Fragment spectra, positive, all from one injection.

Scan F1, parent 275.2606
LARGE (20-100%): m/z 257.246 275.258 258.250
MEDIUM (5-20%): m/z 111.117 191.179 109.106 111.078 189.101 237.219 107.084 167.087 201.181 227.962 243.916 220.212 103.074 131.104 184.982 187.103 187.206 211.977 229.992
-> Ion formula probably C16H35O3+. A better scan would help confirm this. tR 1.5 min.
Assigned peaks: 103.074 C5H11O2+; 107.084 C8H11+; 111.078 C7H11O+; 111.117 C8H15+; 187.206 C12H27O+ (C4H8O2 lost); 191.179 C14H23+ (C2H12O3 lost); 201.181 C12H25O2+ (C4H10O lost); 257.246 C16H33O2+ (H2O lost); 275.258 C16H35O3+ (precursor)

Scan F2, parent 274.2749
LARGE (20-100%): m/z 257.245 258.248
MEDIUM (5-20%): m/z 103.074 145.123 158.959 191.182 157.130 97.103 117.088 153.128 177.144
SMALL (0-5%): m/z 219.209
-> Ion formula probably C16H36NO2+. tR 1.6 min.
Assigned peaks: 103.074 C5H11O2+; 145.123 C8H17O2+; 257.245 C16H33O2+ (NH3 lost)

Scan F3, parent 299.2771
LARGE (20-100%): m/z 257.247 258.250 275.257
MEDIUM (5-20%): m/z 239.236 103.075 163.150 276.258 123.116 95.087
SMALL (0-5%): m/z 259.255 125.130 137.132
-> Ion formula probably C18H36NO2+. What was isolated is the M+1 isotope of that ion. tR 1.6 min.

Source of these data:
Organism: Homo sapiens
Mass spectrometer: maXis
Material: skin swab
Project: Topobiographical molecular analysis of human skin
